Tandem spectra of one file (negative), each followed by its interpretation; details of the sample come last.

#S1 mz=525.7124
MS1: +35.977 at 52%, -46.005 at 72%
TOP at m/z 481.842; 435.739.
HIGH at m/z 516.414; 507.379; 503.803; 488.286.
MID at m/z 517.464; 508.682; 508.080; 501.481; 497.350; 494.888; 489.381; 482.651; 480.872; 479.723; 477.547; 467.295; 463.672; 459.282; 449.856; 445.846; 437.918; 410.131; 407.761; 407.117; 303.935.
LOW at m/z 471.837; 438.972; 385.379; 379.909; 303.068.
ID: Reads as inorganic or metal-containing ion. (p = 0.65). Eluted at 105.4 min. Energy setting: 35.

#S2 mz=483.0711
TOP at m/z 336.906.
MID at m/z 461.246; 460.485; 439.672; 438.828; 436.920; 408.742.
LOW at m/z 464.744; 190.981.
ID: Reads as inorganic or metal-containing ion. (p = 0.65) The spectrum may be mixed. Eluted at 105.3 min. Energy setting: 35.

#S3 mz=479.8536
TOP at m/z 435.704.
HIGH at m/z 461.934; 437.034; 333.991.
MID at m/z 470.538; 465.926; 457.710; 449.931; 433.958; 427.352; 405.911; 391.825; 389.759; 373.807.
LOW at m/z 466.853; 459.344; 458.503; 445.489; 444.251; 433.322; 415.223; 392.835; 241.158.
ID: Reads as inorganic or metal-containing ion. (p = 0.65) The spectrum may be mixed. Eluted at 105.6 min. Energy setting: 35.

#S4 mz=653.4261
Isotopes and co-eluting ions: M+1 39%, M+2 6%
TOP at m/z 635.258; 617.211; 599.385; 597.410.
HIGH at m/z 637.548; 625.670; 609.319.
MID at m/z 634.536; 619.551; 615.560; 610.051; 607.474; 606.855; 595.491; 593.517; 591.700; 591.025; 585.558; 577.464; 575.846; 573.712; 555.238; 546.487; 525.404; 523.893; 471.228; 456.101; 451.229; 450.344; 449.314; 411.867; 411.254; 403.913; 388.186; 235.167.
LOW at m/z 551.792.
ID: Ion formula probably C36H61O10-. A better scan would help confirm this. Much of the strong signal is not assigned to this ion. Eluted at 100.9 min. Energy setting: 35.

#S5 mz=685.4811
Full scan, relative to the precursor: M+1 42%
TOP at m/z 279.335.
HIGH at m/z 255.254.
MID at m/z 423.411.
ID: Ion formula probably C38H70O8P-. A better scan would help confirm this. Much of the strong signal is not assigned to this ion. Eluted at 104.9 min. Energy setting: 35.

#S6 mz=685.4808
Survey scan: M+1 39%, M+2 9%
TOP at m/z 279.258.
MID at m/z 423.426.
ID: Ion formula probably C38H70O8P-. A better scan would help confirm this. Much of the strong signal is not assigned to this ion. Eluted at 101.9 min. Energy setting: 35.

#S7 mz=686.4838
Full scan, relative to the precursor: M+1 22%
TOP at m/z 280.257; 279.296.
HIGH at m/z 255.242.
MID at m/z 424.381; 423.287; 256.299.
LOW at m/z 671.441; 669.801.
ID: Ion formula probably C38H70O8P-. The selected precursor is its M+1 isotope peak. Eluted at 104.7 min. Energy setting: 35.

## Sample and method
Listed for the study as a whole: Petroselinum crispum, blank sample
Instrument: LTQ-FT (Thermo Fisher Scientific)
This injection: organism: Petroselinum crispum; cultivar: Paramount; treatment: cultivation shelf grown; tissue: root
Study: LC-MS analysis of parsley
